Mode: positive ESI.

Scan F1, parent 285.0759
- 285.076 = 100% <C16H13O5+ (precursor)>
- 270.052 = 23% <C15H10O5+•>
- 242.057 = 16% <C14H10O4+•>
- 170.154 = 2%
-> Tentatively Acacetin, COc1ccc(-c2cc(=O)c3c(O)cc(O)cc3o2)cc1 or a related isomer (C16H12O5, [M+H]+). Confidence 0.52. Elutes at 765 s.
Chance of each structure for C16H12O5 [M+H]+: 0.21 Acacetin, COc1ccc(-c2cc(=O)c3c(O)cc(O)cc3o2)cc1 | 0.08 Genkwanin, COc1cc(O)c2c(=O)cc(-c3ccc(O)cc3)oc2c1 | 0.71 other

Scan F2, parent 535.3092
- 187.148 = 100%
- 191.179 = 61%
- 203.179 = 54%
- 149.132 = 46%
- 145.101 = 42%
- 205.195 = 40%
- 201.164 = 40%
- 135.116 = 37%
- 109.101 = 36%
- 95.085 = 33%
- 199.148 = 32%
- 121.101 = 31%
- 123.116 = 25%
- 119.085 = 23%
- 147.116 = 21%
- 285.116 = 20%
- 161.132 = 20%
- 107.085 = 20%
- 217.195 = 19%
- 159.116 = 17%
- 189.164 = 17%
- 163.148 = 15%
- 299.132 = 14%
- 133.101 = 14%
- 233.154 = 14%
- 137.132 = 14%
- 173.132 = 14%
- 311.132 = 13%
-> Low-mass fragments fit 173.132 C13H17+, 163.148 C12H19+, 161.132 C12H17+, 159.116 C12H15+, 149.132 C11H17+, 147.116 C11H15+, 145.101 C11H13+, 137.132 C10H17+, 135.116 C10H15+, 133.101 C10H13+, 123.116 C9H15+, 121.101 C9H13+, 119.085 C9H11+, 109.101 C8H13+, 107.085 C8H11+, 95.085 C7H11+. Elutes at 747 s.

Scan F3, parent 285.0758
- 285.075 = 100% <C16H13O5+ (precursor)>
- 270.052 = 22% <C15H10O5+•>
- 242.057 = 15% <C14H10O4+•>
- 228.895 = 1%
-> Tentatively Acacetin, COc1ccc(-c2cc(=O)c3c(O)cc(O)cc3o2)cc1 or a related isomer (C16H12O5, [M+H]+). Confidence 0.54. Elutes at 809 s.
Chance of each structure for C16H12O5 [M+H]+: 0.21 Acacetin, COc1ccc(-c2cc(=O)c3c(O)cc(O)cc3o2)cc1 | 0.08 Genkwanin, COc1cc(O)c2c(=O)cc(-c3ccc(O)cc3)oc2c1 | 0.71 other

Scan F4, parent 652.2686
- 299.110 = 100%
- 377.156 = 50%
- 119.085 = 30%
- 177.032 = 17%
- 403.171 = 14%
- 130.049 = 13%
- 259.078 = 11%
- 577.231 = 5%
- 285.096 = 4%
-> Low-mass fragments fit 130.049 C5H8NO3+, 119.085 C9H11+. Elutes at 776 s.

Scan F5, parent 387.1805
- 105.069 = 100% <C8H9+>
- 301.802 = 4%
- 113.059 = 4% <C6H9O2+>
- 291.892 = 4%
-> Ion C22H27O6+, likely [M+H]+ of C22H26O6; structure open. Confidence 0.73. Elutes at 829 s.
Chance of each structure for C22H26O6 [M+H]+: 0.48 Cc1ccc(C2OC3COC(c4ccc(C)cc4)OC3C(C(O)CO)O2)cc1 | 0.52 other

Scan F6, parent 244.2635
- 244.263 = 100% <C15H34NO+ (precursor)>
- 226.252 = 41% <C15H32N+>
- 124.047 = 5%
- 167.932 = 5%
-> Ion C15H34NO+, likely [M+H]+ of C15H33NO; structure open. Confidence 0.89. Elutes at 773 s.

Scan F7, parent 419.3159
- 149.023 = 100% <C8H5O3+>
- 85.101 = 13% <C6H13+>
- 96.068 = 5%
- 326.662 = 5%
- 266.249 = 4%
-> Ion C26H43O4+, likely [M+H]+ of C26H42O4; structure open. Confidence 0.78. Elutes at 847 s.
Chance of each structure for C26H42O4 [M+H]+: 0.30 Diisononyl phthalate, CC(C)CCCCCCOC(=O)c1ccccc1C(=O)OCCCCCCC(C)C | 0.06 Dinonyl phthalate, CCCCCCCCCOC(=O)c1ccccc1C(=O)OCCCCCCCCC | 0.05 Octyl decyl phthalate, CCCCCCCCCCOC(=O)c1ccccc1C(=O)OCCCCCCCC | 0.59 other

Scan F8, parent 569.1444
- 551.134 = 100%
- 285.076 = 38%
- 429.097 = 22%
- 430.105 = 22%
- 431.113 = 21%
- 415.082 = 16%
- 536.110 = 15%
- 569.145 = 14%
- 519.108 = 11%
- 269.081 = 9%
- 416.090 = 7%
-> Ion C32H25O10+, likely [M+H]+ of C32H24O10; structure open. Elutes at 734 s.

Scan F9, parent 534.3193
- 184.073 = 100% <C5H15NO4P+>
- 104.107 = 12% <C5H14NO+>
- 115.085 = 5%
- 304.951 = 5%
- 82.962 = 4%
-> Likely the lipid PC 18:2 (C26H48NO8P, [M+H]+). Confidence 0.77. Elutes at 757 s.

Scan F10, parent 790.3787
- 105.069 = 100% <C8H9+>
- 121.064 = 47% <C8H9O+>
- 147.065 = 8% <C6H11O4+>
- 129.054 = 8% <C6H9O3+>
- 267.122 = 7% <C14H19O5+>
- 93.069 = 6% <C7H9+>
- 111.044 = 5% <C6H7O2+>
-> Ion formula probably C44H56NO12+. Another ion of the same compound would help confirm this. Confidence 0.58. Elutes at 813 s.

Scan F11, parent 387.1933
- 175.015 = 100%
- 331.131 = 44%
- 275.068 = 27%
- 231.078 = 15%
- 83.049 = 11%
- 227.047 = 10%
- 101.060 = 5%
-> Mass differences fit C4H8 to 331.131. Low-mass fragments fit 83.049 C5H7O+. Elutes at 851 s.

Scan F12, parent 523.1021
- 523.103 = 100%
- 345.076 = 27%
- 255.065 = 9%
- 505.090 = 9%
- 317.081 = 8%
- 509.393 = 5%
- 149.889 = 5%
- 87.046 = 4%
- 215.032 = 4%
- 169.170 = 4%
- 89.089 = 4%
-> Ion formula probably C30H19O9+. This scan alone may not settle the call. Elutes at 753 s.

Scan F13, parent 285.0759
- 285.076 = 100% <C16H13O5+ (precursor)>
- 270.052 = 21% <C15H10O5+•>
- 242.057 = 16% <C14H10O4+•>
-> Tentatively Acacetin, COc1ccc(-c2cc(=O)c3c(O)cc(O)cc3o2)cc1 or a related isomer (C16H12O5, [M+H]+). Confidence 0.54. Elutes at 728 s.
Chance of each structure for C16H12O5 [M+H]+: 0.11 Acacetin, COc1ccc(-c2cc(=O)c3c(O)cc(O)cc3o2)cc1 | 0.08 Genkwanin, COc1cc(O)c2c(=O)cc(-c3ccc(O)cc3)oc2c1 | 0.81 other

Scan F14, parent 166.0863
- 120.044 = 100% <C7H6NO+>
- 121.052 = 82% <C7H7NO+•>
- 138.055 = 32% <C7H8NO2+>
- 111.044 = 15% <C6H7O2+>
- 121.039 = 13%
- 116.972 = 6%
- 149.083 = 5%
- 88.021 = 5%
-> Tentatively (NE)-N-[(4-ethoxyphenyl)methylidene]hydroxylamine, CCOc1ccc(C=NO)cc1 (C9H11NO2, [M+H]+). Confidence 0.68. Elutes at 738 s.
Chance of each structure for C9H11NO2 [M+H]+: 0.68 (NE)-N-[(4-ethoxyphenyl)methylidene]hydroxylamine, CCOc1ccc(C=NO)cc1 | 0.05 4-(1-oxidoazetidin-1-ium-1-yl)phenol, [O-][N+]1(c2ccc(O)cc2)CCC1 | 0.27 other

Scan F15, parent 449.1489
- 337.023 = 100% <C11H15O8P2+>
- 393.086 = 32% <C15H23O8P2+>
- 260.992 = 21% <C5H11O8P2+>
- 83.049 = 9% <C5H7O+>
- 147.116 = 4% <C11H15+>
-> Ion C19H31O8P2+, likely [M+H]+ of C19H30O8P2; structure open. Confidence 0.72. Elutes at 816 s.
Chance of each structure for C19H30O8P2 [M+H]+: 0.51 CC(C)(C)c1ccc(OP2(=O)OCC3(COP(=O)(O)OC3)CO2)c(C(C)(C)C)c1 | 0.49 other

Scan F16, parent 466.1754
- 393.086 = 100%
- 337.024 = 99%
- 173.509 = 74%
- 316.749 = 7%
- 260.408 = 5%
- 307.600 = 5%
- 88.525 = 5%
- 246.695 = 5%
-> Ion formula probably C19H34NO8P2+. Another ion of the same compound would help confirm this. Elutes at 816 s.

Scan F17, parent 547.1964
- 147.044 = 100% <C9H7O2+>
- 383.149 = 29%
- 368.125 = 14% <C21H20O6+•>
- 231.102 = 13% <C14H15O3+>
- 263.055 = 13%
- 291.102 = 9%
- 353.102 = 9% <C20H17O6+>
- 336.098 = 8%
- 119.049 = 7% <C8H7O+>
- 263.107 = 7%
- 308.104 = 7%
- 337.107 = 6% <C20H17O5+>
- 229.085 = 6% <C14H13O3+>
- 319.093 = 6%
- 351.123 = 5%
- 167.070 = 5% <C9H11O3+>
- 321.077 = 5%
- 307.094 = 4% <C19H15O4+>
-> Ion C31H31O9+, likely [M+H]+ of C31H30O9; structure open. Confidence 0.72. Elutes at 762 s.

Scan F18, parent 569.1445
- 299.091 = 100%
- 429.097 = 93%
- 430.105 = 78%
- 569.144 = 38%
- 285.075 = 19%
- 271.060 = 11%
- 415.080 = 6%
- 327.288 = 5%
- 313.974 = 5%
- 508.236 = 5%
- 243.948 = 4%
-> Ion formula probably C32H25O10+. This scan alone may not settle the call. Elutes at 759 s.

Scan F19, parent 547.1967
- 147.044 = 100% <C9H7O2+>
- 383.149 = 49% <C22H23O6+>
- 368.125 = 30% <C21H20O6+•>
- 291.102 = 17%
- 231.101 = 16% <C14H15O3+>
- 353.101 = 13% <C20H17O6+>
- 167.070 = 13% <C9H11O3+>
- 336.098 = 11% <C20H16O5+•>
- 308.105 = 11%
- 337.107 = 10%
- 229.086 = 10%
- 323.127 = 9% <C20H19O4+>
- 307.096 = 6% <C19H15O4+>
- 350.114 = 6%
- 351.123 = 6%
- 319.098 = 6%
- 119.049 = 5% <C8H7O+>
- 263.107 = 5%
- 276.076 = 4%
- 248.081 = 4%
- 340.132 = 4%
-> Ion C31H31O9+, likely [M+H]+ of C31H30O9; structure open. Confidence 0.72. Elutes at 792 s.

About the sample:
Sample origin: Sorghum bicolor
MS platform: Orbitrap Fusion
Strain: accession PI29
Material: root
Method: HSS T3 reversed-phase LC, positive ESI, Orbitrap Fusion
Project: Sorghum Root Metabolomics
Keywords: Sorghum, root, plant
